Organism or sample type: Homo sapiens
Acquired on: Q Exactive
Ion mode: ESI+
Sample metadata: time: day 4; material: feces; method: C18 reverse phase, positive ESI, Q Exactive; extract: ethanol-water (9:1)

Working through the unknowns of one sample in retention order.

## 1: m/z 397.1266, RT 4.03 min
[57.0704,11%] C4H9+
[60.0813,12%]
[71.0859,13%] C5H11+
[81.0701,7%] C6H9+
[85.0286,100%] C4H5O2+
[85.1014,11%] C6H13+
[89.0599,22%] C4H9O2+
[95.0856,7%] C7H11+
[105.0336,9%] C7H5O+
[133.0860,13%] C6H13O3+
[163.0757,12%] C10H11O2+
[209.1176,12%] C12H17O3+
[245.0786,43%] C12H14NaO4+
[379.3072,9%]
Annotation: Tentative composition C20H22NaO7+. A better scan would help confirm this. Confidence 0.71.

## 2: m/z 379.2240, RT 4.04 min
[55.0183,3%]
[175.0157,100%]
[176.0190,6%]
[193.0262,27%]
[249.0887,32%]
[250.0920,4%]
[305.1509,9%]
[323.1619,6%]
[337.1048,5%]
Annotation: Ranked ion formulas (unconfirmed): C18H36O6P+ 0.24.

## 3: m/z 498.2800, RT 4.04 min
[60.0813,6%] C3H10N+
[86.0966,21%] C5H12N+
[88.0395,12%] C3H6NO2+
[89.0598,6%] C4H9O2+
[104.1071,89%] C5H14NO+
[105.1104,24%]
[106.0500,6%] C3H8NO3+
[124.9999,8%] C2H6O4P+
[155.0105,7%] C3H8O5P+
[184.0735,100%] C5H15NO4P+
[185.0770,29%]
[313.2733,19%] C19H37O3+
[314.2767,6%]
[479.3327,6%]
Annotation: Probably LPS 16:0, C22H44NO9P, as [M+H]+. Confidence 0.70.

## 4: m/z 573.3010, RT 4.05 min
[57.0704,17%] C4H9+
[59.0497,12%] C3H7O+
[71.0859,13%] C5H11+
[81.0702,10%] C6H9+
[83.0858,9%] C6H11+
[85.1014,8%] C6H13+
[95.0857,13%] C7H11+
[98.9843,10%] H4O4P+
[109.1013,15%] C8H13+
[155.0106,28%] C3H8O5P+
[184.0737,12%] C9H12O4+•
[227.1284,8%] C12H19O4+
[313.2734,100%] C19H37O3+
[314.2768,21%]
Annotation: Probably LPI 16:0, C25H49O12P, as [M+H]+. Confidence 0.75.

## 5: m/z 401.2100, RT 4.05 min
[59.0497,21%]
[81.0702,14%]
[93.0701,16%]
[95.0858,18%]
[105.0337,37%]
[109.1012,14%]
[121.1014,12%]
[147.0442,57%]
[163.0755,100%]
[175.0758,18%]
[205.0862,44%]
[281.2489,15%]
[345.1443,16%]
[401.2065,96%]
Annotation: Ranked ion formulas (unconfirmed): C19H33N2O5S+ 0.14. Small ions: 121.1014 C9H13+, 109.1012 C8H13+, 95.0858 C7H11+, 93.0701 C7H9+, 81.0702 C6H9+, 59.0497 C3H7O+.

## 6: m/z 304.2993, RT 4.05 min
[58.0657,18%] C3H8N+
[91.0544,51%] C7H7+
[92.0577,3%]
[212.2375,26%] C14H30N+
[213.2409,4%]
[304.2995,100%] C21H38N+ (precursor)
Annotation: [M]+ of C21H38N; a weak lead is Benzododecinium, CCCCCCCCCCCC[N+](C)(C)Cc1ccccc1 or something close to it. Likely class: Benzene and substituted derivatives. Confidence 0.55.
Ranked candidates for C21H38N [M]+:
- Benzododecinium, CCCCCCCCCCCC[N+](C)(C)Cc1ccccc1: 0.55
- something else: 0.45

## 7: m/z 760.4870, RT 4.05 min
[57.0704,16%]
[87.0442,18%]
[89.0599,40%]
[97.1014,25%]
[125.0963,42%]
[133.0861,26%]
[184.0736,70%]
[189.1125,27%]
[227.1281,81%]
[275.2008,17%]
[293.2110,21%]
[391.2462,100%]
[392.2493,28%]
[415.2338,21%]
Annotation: Small ions: 97.1014 C7H13+, 89.0599 C4H9O2+, 87.0442 C4H7O2+, 57.0704 C4H9+. Possible markers: 89.0599 (polyethylene glycol unit).

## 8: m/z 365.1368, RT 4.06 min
[57.0704,12%] C4H9+
[69.0702,8%] C5H9+
[71.0858,14%] C5H11+
[81.0702,11%] C6H9+
[89.0599,32%]
[95.0855,12%] C7H11+
[97.1012,8%] C7H13+
[105.0336,28%] C7H5O+
[109.1013,9%] C8H13+
[133.0860,33%]
[138.0550,8%]
[151.0969,21%] C6H15O4+
[163.0755,72%] C10H11O2+
[365.1368,100%] C20H22NaO5+ (precursor)
Annotation: [M+Na]+ of C20H22O5; probably Di(propylene glycol) dibenzoate, CC(COCC(C)OC(=O)c1ccccc1)OC(=O)c1ccccc1 or a near isomer. This ion alone may not settle the call. Confidence 0.73.

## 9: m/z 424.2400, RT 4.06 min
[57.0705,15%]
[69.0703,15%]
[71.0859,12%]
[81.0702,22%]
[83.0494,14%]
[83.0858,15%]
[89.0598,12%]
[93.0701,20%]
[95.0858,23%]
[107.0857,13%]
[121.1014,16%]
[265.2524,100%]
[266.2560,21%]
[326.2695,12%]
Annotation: Small ions: 121.1014 C9H13+, 107.0857 C8H11+, 95.0858 C7H11+, 93.0701 C7H9+, 89.0598 C4H9O2+, 83.0858 C6H11+, 81.0702 C6H9+, 71.0859 C5H11+, 69.0703 C5H9+, 57.0705 C4H9+.

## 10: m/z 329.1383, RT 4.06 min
[105.0336,11%] C7H5O+
[119.0493,38%] C8H7O+
[120.0526,3%]
[125.0962,3%]
[149.0599,77%] C9H9O2+
[150.0633,7%]
[163.0755,100%] C10H11O2+
[164.0789,10%]
Annotation: [M+H]+ of C19H20O5; best candidate, uncertain: 2-(2-benzoyloxyethoxy)ethyl 4-methylbenzoate, Cc1ccc(C(=O)OCCOCCOC(=O)c2ccccc2)cc1. Likely class: Benzene and substituted derivatives. Confidence 0.62.
Ranked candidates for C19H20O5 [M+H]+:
- 2-(2-benzoyloxyethoxy)ethyl 4-methylbenzoate, Cc1ccc(C(=O)OCCOCCOC(=O)c2ccccc2)cc1: 0.62
- something else: 0.38

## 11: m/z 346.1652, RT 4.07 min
[105.0336,5%] C7H5O+
[119.0492,26%] C8H7O+
[149.0599,75%] C9H9O2+
[150.0632,7%]
[163.0755,100%] C10H11O2+
[164.0788,11%]
Annotation: [M+NH4]+ of C19H20O5; a weak lead is 2-(2-benzoyloxyethoxy)ethyl 4-methylbenzoate, Cc1ccc(C(=O)OCCOCCOC(=O)c2ccccc2)cc1 or something close to it. Likely class: Benzene and substituted derivatives. Confidence 0.51.
Ranked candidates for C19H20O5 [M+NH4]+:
- 2-(2-benzoyloxyethoxy)ethyl 4-methylbenzoate, Cc1ccc(C(=O)OCCOCCOC(=O)c2ccccc2)cc1: 0.39
- Cc1cccc(C(=O)OCCOCCOC(=O)c2ccccc2)c1 (in silico): 0.04
- something else: 0.57

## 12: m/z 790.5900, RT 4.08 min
[57.0341,8%] C3H5O+
[59.0497,100%] C3H7O+
[60.0530,3%]
[89.0598,2%]
[104.1072,3%]
[115.0756,5%] C6H11O2+
[117.0911,37%] C6H13O2+
[175.1331,14%] C9H19O3+
[184.0736,3%]
[233.1752,4%] C12H25O4+
[447.3447,2%]
Annotation: [M+NH4]+ of C39H80O14, probably CC(O)COC(C)COC(C)COC(C)COC(C)COC(C)COC(C)COC(C)COC(C)COC(C)COC(C)COC(C)COC(C)CO. Likely class: Organooxygen compounds. Confidence 0.77.
Ranked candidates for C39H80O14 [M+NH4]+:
- CC(O)COC(C)COC(C)COC(C)COC(C)COC(C)COC(C)COC(C)COC(C)COC(C)COC(C)COC(C)COC(C)CO: 0.77
- something else: 0.23

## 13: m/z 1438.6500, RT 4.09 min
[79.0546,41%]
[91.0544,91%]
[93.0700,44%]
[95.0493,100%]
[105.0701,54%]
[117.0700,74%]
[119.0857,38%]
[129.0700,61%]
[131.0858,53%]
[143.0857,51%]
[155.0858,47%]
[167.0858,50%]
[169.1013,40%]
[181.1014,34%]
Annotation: Small ions: 169.1013 C13H13+, 155.0858 C12H11+, 143.0857 C11H11+, 131.0858 C10H11+, 129.0700 C10H9+, 119.0857 C9H11+, 117.0700 C9H9+, 105.0701 C8H9+, 93.0700 C7H9+, 91.0544 C7H7+, 79.0546 C6H7+. Possible markers: 91.0544 (benzyl or tropylium).

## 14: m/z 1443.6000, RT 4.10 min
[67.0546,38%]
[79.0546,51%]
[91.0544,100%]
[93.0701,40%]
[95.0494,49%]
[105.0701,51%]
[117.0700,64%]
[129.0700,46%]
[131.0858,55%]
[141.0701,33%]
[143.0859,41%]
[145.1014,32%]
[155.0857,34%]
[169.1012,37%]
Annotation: Small ions: 169.1012 C13H13+, 155.0857 C12H11+, 145.1014 C11H13+, 143.0859 C11H11+, 141.0701 C11H9+, 131.0858 C10H11+, 129.0700 C10H9+, 117.0700 C9H9+, 105.0701 C8H9+, 93.0701 C7H9+, 91.0544 C7H7+, 79.0546 C6H7+, 67.0546 C5H7+. Possible markers: 91.0544 (benzyl or tropylium).

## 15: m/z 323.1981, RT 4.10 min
[109.0051,3%]
[137.0000,100%] C3H6O4P+
[138.0034,3%]
[155.0106,14%] C3H8O5P+
[193.0627,5%] C7H14O4P+
[211.0733,23%] C7H16O5P+
[267.1356,8%] C11H24O5P+
[323.1975,3%] C15H32O5P+ (precursor)
Annotation: [M+H]+ of C15H31O5P, probably butyl 3-dibutoxyphosphorylpropanoate, CCCCOC(=O)CCP(=O)(OCCCC)OCCCC. Likely class: Organic phosphonic acids and derivatives. Confidence 0.73.
Ranked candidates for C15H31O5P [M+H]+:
- butyl 3-dibutoxyphosphorylpropanoate, CCCCOC(=O)CCP(=O)(OCCCC)OCCCC: 0.73
- something else: 0.27

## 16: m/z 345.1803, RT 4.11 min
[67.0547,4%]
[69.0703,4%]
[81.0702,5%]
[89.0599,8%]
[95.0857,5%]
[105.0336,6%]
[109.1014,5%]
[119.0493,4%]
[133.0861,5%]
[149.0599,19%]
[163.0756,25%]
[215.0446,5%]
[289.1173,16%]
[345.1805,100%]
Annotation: Ranked ion formulas (unconfirmed): C19H25N2O4+ 0.47. Losses from the precursor: C4H8 to 289.1173. Small ions: 109.1014 C8H13+, 95.0857 C7H11+, 89.0599 C4H9O2+, 81.0702 C6H9+, 69.0703 C5H9+, 67.0547 C5H7+. Possible markers: 89.0599 (polyethylene glycol unit).

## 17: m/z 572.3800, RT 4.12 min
[59.0497,76%] C3H7O+
[71.0860,30%] C5H11+
[89.0599,100%] C4H9O2+
[95.0857,25%] C7H11+
[97.1013,27%] C7H13+
[107.0857,37%] C8H11+
[109.1014,59%] C8H13+
[123.0807,30%] C8H11O+
[125.0963,51%] C8H13O+
[127.1119,37%] C8H15O+
[133.0860,47%] C6H13O3+
[151.1120,36%] C10H15O+
[209.1539,42%] C13H21O2+
[227.1287,27%] C12H19O4+
Annotation: Tentative composition C30H54NO9+. This spectrum alone may not be enough to confirm it. Confidence 0.54.

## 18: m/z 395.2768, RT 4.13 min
[57.0705,19%] C4H9+
[71.0861,20%] C5H11+
[81.0702,23%] C6H9+
[85.1015,16%] C6H13+
[89.0598,29%]
[95.0858,24%] C7H11+
[105.0335,23%] C7H5O+
[109.1012,15%] C8H13+
[113.0964,15%] C7H13O+
[133.0863,18%]
[141.0910,16%] C8H13O2+
[163.0757,70%] C10H11O2+
[199.1331,27%] C11H19O3+
[395.2800,100%] C23H39O5+ (precursor)
Annotation: Tentative composition C23H39O5+. A better scan would help confirm this. Confidence 0.58.

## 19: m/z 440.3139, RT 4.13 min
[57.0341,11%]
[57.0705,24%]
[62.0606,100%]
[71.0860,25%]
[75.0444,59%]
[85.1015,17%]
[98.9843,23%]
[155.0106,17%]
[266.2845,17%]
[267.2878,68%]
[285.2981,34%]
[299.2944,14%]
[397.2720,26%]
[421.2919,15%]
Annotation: Losses from the precursor: C2H8NO4P to 299.2944. Small ions: 85.1015 C6H13+, 75.0444 C3H7O2+, 71.0860 C5H11+, 62.0606 C2H8NO+, 57.0705 C4H9+, 57.0341 C3H5O+.

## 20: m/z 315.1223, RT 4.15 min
[105.0337,17%] C7H5O+ benzoyl
[149.0600,100%] C9H9O2+ (*CCOC(=O)c1ccccc1)
[150.0633,10%]
Annotation: [M+H]+ of C18H18O5, probably Diethylene glycol dibenzoate, O=C(OCCOCCOC(=O)c1ccccc1)c1ccccc1. Confidence 0.84.
Ranked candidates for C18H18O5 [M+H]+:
- Diethylene glycol dibenzoate, O=C(OCCOCCOC(=O)c1ccccc1)c1ccccc1: 0.84
- something else: 0.16

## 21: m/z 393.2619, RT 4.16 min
[57.0704,3%] C4H9+
[69.0705,2%] C5H9+
[71.0860,5%] C5H11+
[81.0703,4%] C6H9+
[83.0860,2%] C6H11+
[89.0600,2%]
[93.0699,2%] C7H9+
[95.0856,3%] C7H11+
[109.1013,4%] C8H13+
[149.0236,8%]
[150.0269,5%]
[163.0758,2%] C10H11O2+
[227.2009,7%] C14H27O2+
[393.2617,100%] C21H38NaO5+ (precursor)
Annotation: C21H38NaO5+; most likely C21H38O5 as [M+Na]+. No structure assigned. Confidence 0.80.

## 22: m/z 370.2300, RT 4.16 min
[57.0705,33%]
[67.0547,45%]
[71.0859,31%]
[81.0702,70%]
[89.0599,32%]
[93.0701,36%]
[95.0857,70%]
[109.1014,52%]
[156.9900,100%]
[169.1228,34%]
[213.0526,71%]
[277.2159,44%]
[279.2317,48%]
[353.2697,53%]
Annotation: Small ions: 109.1014 C8H13+, 95.0857 C7H11+, 93.0701 C7H9+, 89.0599 C4H9O2+, 81.0702 C6H9+, 71.0859 C5H11+, 67.0547 C5H7+, 57.0705 C4H9+. Possible markers: 89.0599 (polyethylene glycol unit).

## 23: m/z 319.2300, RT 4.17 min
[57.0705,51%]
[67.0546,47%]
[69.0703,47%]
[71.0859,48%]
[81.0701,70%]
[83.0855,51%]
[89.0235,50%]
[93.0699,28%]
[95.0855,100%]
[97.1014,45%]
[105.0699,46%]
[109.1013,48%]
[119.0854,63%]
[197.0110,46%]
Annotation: Small ions: 119.0854 C9H11+, 109.1013 C8H13+, 105.0699 C8H9+, 97.1014 C7H13+, 95.0855 C7H11+, 93.0699 C7H9+, 89.0235 C3H5O3+, 83.0855 C6H11+, 81.0701 C6H9+, 71.0859 C5H11+, 69.0703 C5H9+, 67.0546 C5H7+, 57.0705 C4H9+.

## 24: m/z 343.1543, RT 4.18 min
[105.0335,90%] C7H5O+
[106.0367,7%]
[163.0753,100%] C10H11O2+
[164.0787,11%]
Annotation: [M+H]+ of C20H22O5; best candidate, uncertain: Di(propylene glycol) dibenzoate, CC(COCC(C)OC(=O)c1ccccc1)OC(=O)c1ccccc1. Likely class: Benzene and substituted derivatives. Confidence 0.61.
Ranked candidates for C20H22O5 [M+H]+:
- Di(propylene glycol) dibenzoate, CC(COCC(C)OC(=O)c1ccccc1)OC(=O)c1ccccc1: 0.61
- 2-(2-benzoyloxypropoxy)propyl benzoate, CC(COC(=O)c1ccccc1)OCC(C)OC(=O)c1ccccc1: 0.11
- 3-(3-benzoyloxypropoxy)propyl benzoate, O=C(OCCCOCCCOC(=O)c1ccccc1)c1ccccc1: 0.10
- 2-(1-benzoyloxypropan-2-yloxy)propyl benzoate, CC(COC(=O)c1ccccc1)OC(C)COC(=O)c1ccccc1: 0.09
- something else: 0.09

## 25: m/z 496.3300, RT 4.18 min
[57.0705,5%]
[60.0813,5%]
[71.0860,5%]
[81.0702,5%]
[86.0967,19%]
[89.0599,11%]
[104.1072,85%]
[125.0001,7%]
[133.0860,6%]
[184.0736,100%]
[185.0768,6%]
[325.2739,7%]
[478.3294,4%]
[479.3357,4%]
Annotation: Small ions: 104.1072 C5H14NO+, 89.0599 C4H9O2+, 86.0967 C5H12N+, 81.0702 C6H9+, 71.0860 C5H11+, 60.0813 C3H10N+, 57.0705 C4H9+. Possible markers: 104.1072 (choline).

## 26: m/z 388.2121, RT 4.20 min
[67.0547,17%] C5H7+
[71.0858,10%] C5H11+
[81.0701,22%] C6H9+
[89.0599,33%]
[95.0859,20%] C7H11+
[105.0338,24%] C7H5O+
[107.0858,10%] C8H11+
[109.1013,15%] C8H13+
[133.0861,18%]
[163.0755,100%] C10H11O2+
[164.0793,11%]
[261.2212,11%]
[279.2314,17%]
[353.2695,24%]
Annotation: Tentative composition C22H30NO5+. Confidence 0.60.

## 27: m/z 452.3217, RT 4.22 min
[57.0704,14%] C4H9+ (*CCCC)
[89.0599,100%] C4H9O2+
[101.0962,15%] C6H13O+ (*CCOCCCC)
[107.0704,21%] C4H11O3+
[111.0442,16%] C6H7O2+
[145.1225,74%] C8H17O2+ (*CCOCCOCCCC)
[155.0705,91%] C8H11O3+
[157.0862,17%] C8H13O3+
[163.1331,95%] C8H19O3+ (*OCCOCCOCCCC)
[173.0811,15%] C8H13O4+
[217.1074,32%] C10H17O5+
[255.1591,20%]
[273.1695,11%]
[317.1960,43%]
Annotation: [M+NH4]+ of C22H42O8, probably Bis[2-(2-butoxyethoxy)ethyl] hexandioate, CCCCOCCOCCOC(=O)CCCCC(=O)OCCOCCOCCCC. Confidence 0.71.
Ranked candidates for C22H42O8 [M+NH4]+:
- Bis[2-(2-butoxyethoxy)ethyl] hexandioate, CCCCOCCOCCOC(=O)CCCCC(=O)OCCOCCOCCCC: 0.71
- bis[2-(2-butoxyethoxy)ethyl] 2-propylpropanedioate, CCCCOCCOCCOC(=O)C(CCC)C(=O)OCCOCCOCCCC: 0.03
- something else: 0.26

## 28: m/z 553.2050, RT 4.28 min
[57.0705,6%] C4H9+
[71.0859,8%] C5H11+
[85.1014,6%] C6H13+
[89.0599,31%] C4H9O2+
[97.1014,7%] C7H13+
[111.1170,8%] C8H15+
[133.0861,17%] C6H13O3+
[149.0599,11%] C9H9O2+
[177.1123,6%] C8H17O4+
[233.0789,5%] C11H14NaO4+
[333.0946,35%] C15H18NaO7+
[334.0975,6%]
[431.1679,17%]
[553.2048,100%] C28H34NaO10+ (precursor)
Annotation: Tentative composition C28H34NaO10+. A better scan would help confirm this. Confidence 0.55.

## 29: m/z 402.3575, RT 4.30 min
[57.0704,4%]
[59.0609,7%]
[71.0859,3%]
[85.0286,3%]
[163.0754,2%]
[283.2629,100%] C18H35O2+
[284.2663,21%]
[402.3581,23%] C23H48NO4+ (precursor)
Annotation: [M]+ of C23H48NO4; a weak lead is 2-hexadecanoyloxyethyl-bis(2-hydroxyethyl)-methylazanium, CCCCCCCCCCCCCCCC(=O)OCC[N+](C)(CCO)CCO or something close to it. Confidence 0.69.
Ranked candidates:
- 2-hexadecanoyloxyethyl-bis(2-hydroxyethyl)-methylazanium, CCCCCCCCCCCCCCCC(=O)OCC[N+](C)(CCO)CCO as [M]+: 0.69
- 2-[2-[2-(methylamino)ethoxy]ethoxy]ethyl hexadecanoate, CCCCCCCCCCCCCCCC(=O)OCCOCCOCCNC as [M+H]+: 0.03
- something else: 0.28
